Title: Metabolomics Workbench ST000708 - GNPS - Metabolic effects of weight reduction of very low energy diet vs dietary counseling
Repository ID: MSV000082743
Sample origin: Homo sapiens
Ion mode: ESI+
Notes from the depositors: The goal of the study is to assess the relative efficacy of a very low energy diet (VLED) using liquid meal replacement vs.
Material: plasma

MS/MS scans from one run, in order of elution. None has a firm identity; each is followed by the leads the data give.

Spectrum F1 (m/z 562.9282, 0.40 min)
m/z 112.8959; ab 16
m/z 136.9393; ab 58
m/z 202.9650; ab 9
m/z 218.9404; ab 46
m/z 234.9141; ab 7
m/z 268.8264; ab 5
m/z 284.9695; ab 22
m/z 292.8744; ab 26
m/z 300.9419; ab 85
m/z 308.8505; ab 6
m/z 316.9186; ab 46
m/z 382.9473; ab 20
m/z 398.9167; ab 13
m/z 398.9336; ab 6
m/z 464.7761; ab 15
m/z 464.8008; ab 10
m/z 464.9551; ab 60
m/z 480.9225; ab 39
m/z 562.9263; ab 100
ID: Likely inorganic or metal-containing ion. Confidence 0.80.

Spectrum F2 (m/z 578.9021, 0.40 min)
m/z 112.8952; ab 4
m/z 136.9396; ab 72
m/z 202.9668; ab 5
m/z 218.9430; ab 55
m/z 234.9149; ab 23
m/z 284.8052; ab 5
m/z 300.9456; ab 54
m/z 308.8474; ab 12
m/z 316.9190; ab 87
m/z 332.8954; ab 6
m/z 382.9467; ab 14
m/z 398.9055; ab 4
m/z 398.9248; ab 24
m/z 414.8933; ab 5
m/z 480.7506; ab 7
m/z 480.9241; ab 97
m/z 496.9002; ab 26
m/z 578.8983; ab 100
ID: Likely inorganic or metal-containing ion. Confidence 0.80.

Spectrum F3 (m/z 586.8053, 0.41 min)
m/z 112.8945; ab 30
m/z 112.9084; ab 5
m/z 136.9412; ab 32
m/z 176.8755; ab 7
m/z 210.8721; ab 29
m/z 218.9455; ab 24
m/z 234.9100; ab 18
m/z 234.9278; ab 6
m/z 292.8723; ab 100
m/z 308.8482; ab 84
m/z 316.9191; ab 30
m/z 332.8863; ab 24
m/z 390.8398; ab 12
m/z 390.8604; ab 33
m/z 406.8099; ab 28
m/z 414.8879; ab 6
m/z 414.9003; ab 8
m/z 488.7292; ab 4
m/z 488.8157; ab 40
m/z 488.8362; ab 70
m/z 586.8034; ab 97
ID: Likely inorganic or metal-containing ion. Confidence 0.80.

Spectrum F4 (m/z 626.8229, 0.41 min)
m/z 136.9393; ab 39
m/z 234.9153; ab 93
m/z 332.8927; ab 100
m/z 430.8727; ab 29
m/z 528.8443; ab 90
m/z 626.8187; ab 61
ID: Likely inorganic or metal-containing ion. Confidence 0.80.

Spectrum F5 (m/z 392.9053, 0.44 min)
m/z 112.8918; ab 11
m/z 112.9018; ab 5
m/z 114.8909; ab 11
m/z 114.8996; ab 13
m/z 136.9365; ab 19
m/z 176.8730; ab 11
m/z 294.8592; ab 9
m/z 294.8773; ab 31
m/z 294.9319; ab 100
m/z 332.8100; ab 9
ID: Likely inorganic or metal-containing ion. Confidence 0.80.

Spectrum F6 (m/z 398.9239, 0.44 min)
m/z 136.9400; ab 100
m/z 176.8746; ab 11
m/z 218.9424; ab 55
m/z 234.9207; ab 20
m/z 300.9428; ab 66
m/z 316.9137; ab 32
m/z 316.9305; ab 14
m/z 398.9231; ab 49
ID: Likely inorganic or metal-containing ion. Confidence 0.80.

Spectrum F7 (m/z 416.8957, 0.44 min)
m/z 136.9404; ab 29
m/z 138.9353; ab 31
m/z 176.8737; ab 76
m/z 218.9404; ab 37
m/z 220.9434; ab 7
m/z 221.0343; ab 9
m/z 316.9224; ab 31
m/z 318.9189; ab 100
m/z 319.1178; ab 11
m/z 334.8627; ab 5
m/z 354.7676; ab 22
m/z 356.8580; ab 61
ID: Likely inorganic or metal-containing ion. Confidence 0.80.

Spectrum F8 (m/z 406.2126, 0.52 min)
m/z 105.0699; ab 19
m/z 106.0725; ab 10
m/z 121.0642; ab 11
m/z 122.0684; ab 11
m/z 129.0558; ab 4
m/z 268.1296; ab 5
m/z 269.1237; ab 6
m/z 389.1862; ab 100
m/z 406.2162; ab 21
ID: Tentative composition C22H30NO6+. What was isolated is the M+2 isotope of that ion.

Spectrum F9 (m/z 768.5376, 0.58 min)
m/z 376.2579; ab 100; label C21H34N3O3+
m/z 393.2846; ab 54; label C21H37N4O3+
m/z 751.5049; ab 10
m/z 768.5334; ab 19; label C42H70N7O6+ precursor
ID: Tentatively CC(C)(C)C(=O)Nc1cc(NC(=O)C(C)(C)C)cc(NC(=O)C(C)(C)C)c1 (C21H33N3O3, [2M+NH4]+). Likely class: Benzene and substituted derivatives. This ion alone may not settle the call. Confidence 0.52.

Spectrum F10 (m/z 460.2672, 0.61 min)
m/z 117.0661; ab 2
m/z 119.0851; ab 36; label C9H11+
m/z 129.0598; ab 2
m/z 135.0800; ab 11; label C9H11O+
m/z 281.1344; ab 6
m/z 295.1141; ab 2
m/z 397.2045; ab 3
m/z 415.2120; ab 50; label C24H31O6+ (loss of C2H7N)
m/z 460.2682; ab 100; label C26H38NO6+ precursor
ID: Tentative composition C26H38NO6+. Confidence 0.59.

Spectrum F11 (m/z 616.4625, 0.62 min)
m/z 59.0531; ab 2
m/z 115.0730; ab 1
m/z 117.0912; ab 5; label C6H13O2+
m/z 175.1307; ab 3
m/z 233.1734; ab 4; label C12H25O4+
m/z 291.2133; ab 2
m/z 349.2701; ab 2
m/z 382.2635; ab 1
m/z 382.2804; ab 2; label C18H40NO7+
m/z 465.3470; ab 1
m/z 557.1613; ab 6
m/z 599.4122; ab 4
m/z 599.4363; ab 22; label C30H63O11+ (loss of NH3)
m/z 599.4906; ab 2
m/z 614.4933; ab 1
m/z 616.4631; ab 100; label C30H66NO11+ precursor
ID: [M+NH4]+ of C30H62O11, probably PPG (10), CC(O)COC(C)COC(C)COC(C)COC(C)COC(C)COC(C)COC(C)COC(C)COC(C)CO. A better scan would help confirm this. Confidence 0.71.
Chance of each structure for C30H62O11 [M+NH4]+: PPG (10), CC(O)COC(C)COC(C)COC(C)COC(C)COC(C)COC(C)COC(C)COC(C)COC(C)CO: 0.71 | CC(O)COC(C)COC(C)COC(C)COC(C)COCC(C)OCC(C)OCC(C)OCC(C)OCC(C)O: 0.04 | not listed: 0.25

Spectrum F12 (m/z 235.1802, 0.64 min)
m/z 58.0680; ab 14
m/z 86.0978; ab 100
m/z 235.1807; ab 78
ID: Composition C14H23N2O+; not identified further. A better scan would help confirm this.

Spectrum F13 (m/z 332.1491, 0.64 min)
m/z 105.0337; ab 11; label C7H5O+ benzoyl
m/z 149.0588; ab 100; label C9H9O2+
m/z 315.1216; ab 14; label C18H19O5+ (loss of NH3)
m/z 332.1491; ab 7; label C18H22NO5+ precursor
ID: [M+NH4]+ of C18H18O5, probably Diethylene glycol dibenzoate, O=C(OCCOCCOC(=O)c1ccccc1)c1ccccc1. Likely class: Benzene and substituted derivatives. Confidence 0.87.
Chance of each structure for C18H18O5 [M+NH4]+: Diethylene glycol dibenzoate, O=C(OCCOCCOC(=O)c1ccccc1)c1ccccc1: 0.87 | not listed: 0.13

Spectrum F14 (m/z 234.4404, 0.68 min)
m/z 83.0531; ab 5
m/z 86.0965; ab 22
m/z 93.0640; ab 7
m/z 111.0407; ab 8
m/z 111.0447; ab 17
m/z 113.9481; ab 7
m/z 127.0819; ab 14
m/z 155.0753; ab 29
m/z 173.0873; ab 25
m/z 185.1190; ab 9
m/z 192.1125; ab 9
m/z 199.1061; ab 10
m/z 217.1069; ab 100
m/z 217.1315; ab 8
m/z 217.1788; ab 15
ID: Formula: undetermined. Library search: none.

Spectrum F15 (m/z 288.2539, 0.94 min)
m/z 57.0718; ab 1
m/z 70.0634; ab 1
m/z 81.0728; ab 1
m/z 88.0760; ab 15; label C4H10NO+
m/z 95.0833; ab 1
m/z 97.1002; ab 2; label C7H13+
m/z 106.0863; ab 21; label C4H12NO2+
m/z 109.1052; ab 3
m/z 121.1062; ab 2
m/z 135.1169; ab 5; label C10H15+
m/z 142.0878; ab 3
m/z 147.1199; ab 1
m/z 149.1345; ab 2
m/z 153.1289; ab 6
m/z 193.1901; ab 1
m/z 217.1935; ab 2; label C16H25+ (loss of H9NO3)
m/z 227.2007; ab 21; label C14H27O2+ (loss of C2H7NO)
m/z 227.2214; ab 2
m/z 229.1096; ab 4
m/z 235.2026; ab 2
m/z 253.2183; ab 6
m/z 270.2346; ab 5
m/z 271.1331; ab 1
m/z 271.1854; ab 6
m/z 271.2318; ab 9
m/z 271.2627; ab 4
m/z 271.2818; ab 5
m/z 288.2521; ab 100; label C16H34NO3+ precursor
ID: [M+H]+ of C16H33NO3; a weak lead is Lauryl diethanolamide, CCCCCCCCCCCC(=O)N(CCO)CCO or something close to it. A better scan would help confirm this. Confidence 0.54.
Chance of each structure for C16H33NO3 [M+H]+: Lauryl diethanolamide, CCCCCCCCCCCC(=O)N(CCO)CCO: 0.54 | N-(1,3-dihydroxybutan-2-yl)dodecanamide, CCCCCCCCCCCC(=O)NC(CO)C(C)O: 0.05 | N-[2-(2-hydroxyethoxy)ethyl]dodecanamide, CCCCCCCCCCCC(=O)NCCOCCO: 0.04 | not listed: 0.37

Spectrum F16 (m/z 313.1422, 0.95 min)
m/z 91.0544; ab 68; label C7H7+
m/z 149.0229; ab 100; label C8H5O3+
m/z 205.0763; ab 7
m/z 205.0888; ab 17
m/z 313.1451; ab 27; label C19H21O4+ precursor
ID: Likely Benzyl butyl phthalate, CCCCOC(=O)c1ccccc1C(=O)OCc1ccccc1 or a close isomer (C19H20O4, [M+H]+). Confidence 0.81.
Chance of each structure for C19H20O4 [M+H]+: Benzyl butyl phthalate, CCCCOC(=O)c1ccccc1C(=O)OCc1ccccc1: 0.45 | not listed: 0.55

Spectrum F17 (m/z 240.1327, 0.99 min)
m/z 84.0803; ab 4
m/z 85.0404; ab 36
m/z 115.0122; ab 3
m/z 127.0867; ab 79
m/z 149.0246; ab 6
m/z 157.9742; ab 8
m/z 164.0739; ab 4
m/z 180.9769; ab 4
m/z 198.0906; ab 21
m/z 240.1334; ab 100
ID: By mass alone: 127.0867 C6H11N2O+, 85.0404 C3H5N2O+, 84.0803 C5H10N+. Formula: undetermined. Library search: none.

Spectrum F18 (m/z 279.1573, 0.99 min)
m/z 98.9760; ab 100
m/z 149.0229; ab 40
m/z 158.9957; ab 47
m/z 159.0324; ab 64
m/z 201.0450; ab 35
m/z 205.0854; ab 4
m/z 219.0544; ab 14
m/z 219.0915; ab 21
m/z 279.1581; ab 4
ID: Likely calcium adduct ion: CaC10H27N2O4+. Confidence 0.73.

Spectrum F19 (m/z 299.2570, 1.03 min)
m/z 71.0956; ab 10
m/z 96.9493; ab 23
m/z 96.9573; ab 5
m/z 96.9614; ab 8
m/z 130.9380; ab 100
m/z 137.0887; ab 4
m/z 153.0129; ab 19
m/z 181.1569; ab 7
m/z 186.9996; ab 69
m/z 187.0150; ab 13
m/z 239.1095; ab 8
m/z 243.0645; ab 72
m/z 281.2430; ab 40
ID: Composition C18H35O3+; not identified further. A better scan would help confirm this. Much of the strong signal is not assigned to this ion.
